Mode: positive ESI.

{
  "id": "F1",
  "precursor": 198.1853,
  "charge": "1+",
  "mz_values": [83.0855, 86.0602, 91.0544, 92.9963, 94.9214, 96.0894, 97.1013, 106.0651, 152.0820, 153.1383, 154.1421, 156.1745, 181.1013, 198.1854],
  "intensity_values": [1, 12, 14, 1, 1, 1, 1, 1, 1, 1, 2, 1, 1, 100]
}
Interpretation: A weak lead: FA 11:1 amide of methylamine, C12H23NO, [M+H]+. Eluted at 586 s.
Peak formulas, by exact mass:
  83.0855 C6H11+
  86.0602 C4H8NO+
  91.0544 C7H7+
  97.1013 C7H13+
  156.1745 C10H22N+
  198.1854 C12H24NO+ precursor

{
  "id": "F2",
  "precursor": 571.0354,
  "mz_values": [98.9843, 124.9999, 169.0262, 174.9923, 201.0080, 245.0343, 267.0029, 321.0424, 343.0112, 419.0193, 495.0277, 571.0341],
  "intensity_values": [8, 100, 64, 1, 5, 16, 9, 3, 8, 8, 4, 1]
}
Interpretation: Likely formula C16H32Cl4O9P2 ([M+H]+, ion C16H33Cl4O9P2+). Eluted at 583 s.
Candidates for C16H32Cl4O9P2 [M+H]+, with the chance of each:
  CC(Cl)COP(=O)(OCCOCCOP(=O)(OCC(C)Cl)OCC(C)Cl)OCC(C)Cl (0.22)
  CC(CCl)OP(=O)(OCCOCCOP(=O)(OC(C)CCl)OC(C)CCl)OC(C)CCl (0.19)
  O=P(OCCCCl)(OCCCCl)OCCOCCOP(=O)(OCCCCl)OCCCCl (0.04)
  not listed (0.55)

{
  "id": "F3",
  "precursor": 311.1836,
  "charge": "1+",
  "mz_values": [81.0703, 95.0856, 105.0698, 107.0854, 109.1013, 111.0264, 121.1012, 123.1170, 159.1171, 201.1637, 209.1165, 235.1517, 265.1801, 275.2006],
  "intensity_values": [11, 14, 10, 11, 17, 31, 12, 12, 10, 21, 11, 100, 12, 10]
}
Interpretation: Low-mass fragments fit 159.1171 C12H15+, 123.1170 C9H15+, 121.1012 C9H13+, 109.1013 C8H13+, 107.0854 C8H11+, 105.0698 C8H9+, 95.0856 C7H11+, 81.0703 C6H9+. Candidate ion formulas, none certain: C21H27S+ (83% of fragment height). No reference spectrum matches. Eluted at 588 s.

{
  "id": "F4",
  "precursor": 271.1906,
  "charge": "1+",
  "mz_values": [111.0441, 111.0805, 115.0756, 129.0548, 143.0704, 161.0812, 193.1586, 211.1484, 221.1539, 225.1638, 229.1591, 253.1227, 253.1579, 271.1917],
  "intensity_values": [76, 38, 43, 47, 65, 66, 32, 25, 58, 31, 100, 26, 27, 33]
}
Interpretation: Ion formula probably C15H27O4+. Eluted at 588 s.
Peak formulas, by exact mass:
  111.0441 C6H7O2+
  111.0805 C7H11O+
  115.0756 C6H11O2+
  129.0548 C6H9O3+
  143.0704 C7H11O3+
  161.0812 C7H13O4+
  193.1586 C13H21O+
  221.1539 C14H21O2+
  271.1917 C15H27O4+ precursor

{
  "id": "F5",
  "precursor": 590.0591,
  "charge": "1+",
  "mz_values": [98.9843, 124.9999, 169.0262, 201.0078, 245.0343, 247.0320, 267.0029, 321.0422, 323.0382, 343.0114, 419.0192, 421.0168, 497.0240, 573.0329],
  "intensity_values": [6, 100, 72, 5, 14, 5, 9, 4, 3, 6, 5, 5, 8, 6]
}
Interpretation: Ion formula probably C16H36Cl4NO9P2+. The selected precursor is its M+2 isotope peak. Eluted at 584 s.

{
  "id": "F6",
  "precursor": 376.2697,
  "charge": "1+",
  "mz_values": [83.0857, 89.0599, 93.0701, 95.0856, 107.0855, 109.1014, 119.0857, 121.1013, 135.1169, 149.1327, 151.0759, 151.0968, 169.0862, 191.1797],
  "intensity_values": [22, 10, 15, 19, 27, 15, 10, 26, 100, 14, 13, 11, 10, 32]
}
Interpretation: Likely formula C19H34O6 ([M+NH4]+, ion C19H38NO6+). Eluted at 587 s.
Peak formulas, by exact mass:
  83.0857 C6H11+
  89.0599 C4H9O2+
  93.0701 C7H9+
  95.0856 C7H11+
  107.0855 C8H11+
  109.1014 C8H13+
  119.0857 C9H11+
  121.1013 C9H13+
  135.1169 C10H15+
  149.1327 C11H17+
  151.0759 C9H11O2+
  151.0968 C6H15O4+
  169.0862 C9H13O3+
  191.1797 C14H23+

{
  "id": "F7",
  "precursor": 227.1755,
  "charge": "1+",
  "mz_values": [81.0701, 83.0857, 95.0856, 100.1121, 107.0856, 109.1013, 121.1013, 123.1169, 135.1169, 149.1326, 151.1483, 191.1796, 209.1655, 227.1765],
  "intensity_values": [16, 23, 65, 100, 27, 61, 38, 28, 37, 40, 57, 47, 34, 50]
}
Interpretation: Composition C12H23N2O2+; not identified further. A better scan would help confirm this. Eluted at 588 s.
Peak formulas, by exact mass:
  81.0701 C6H9+
  83.0857 C6H11+
  95.0856 C7H11+
  100.1121 C6H14N+
  107.0856 C8H11+
  109.1013 C8H13+
  121.1013 C9H13+
  123.1169 C9H15+
  135.1169 C10H15+
  149.1326 C11H17+
  151.1483 C11H19+
  209.1655 C12H21N2O+
  227.1765 C12H23N2O2+ precursor

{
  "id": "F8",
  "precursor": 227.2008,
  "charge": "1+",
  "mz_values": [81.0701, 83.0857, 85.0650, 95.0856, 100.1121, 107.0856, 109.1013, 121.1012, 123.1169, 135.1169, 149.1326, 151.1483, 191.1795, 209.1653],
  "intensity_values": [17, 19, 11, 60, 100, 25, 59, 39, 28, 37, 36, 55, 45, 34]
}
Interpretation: Likely formula C14H26O2 ([M+H]+, ion C14H27O2+). Eluted at 588 s.
Peak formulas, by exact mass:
  81.0701 C6H9+
  83.0857 C6H11+
  85.0650 C5H9O+
  95.0856 C7H11+
  107.0856 C8H11+
  109.1013 C8H13+
  121.1012 C9H13+
  123.1169 C9H15+
  149.1326 C11H17+
  151.1483 C11H19+
  191.1795 C14H23+

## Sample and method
Source given for the study: environmental samples
Acquired on: Q Exactive
Study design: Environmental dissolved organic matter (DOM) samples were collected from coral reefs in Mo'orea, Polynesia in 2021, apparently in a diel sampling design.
Material: reef water dissolved organic matter
Setting: coral reef
Dataset: Moorea2021 Diel PearlJam Recharge
Keywords: Coral reefs, DOM
MassIVE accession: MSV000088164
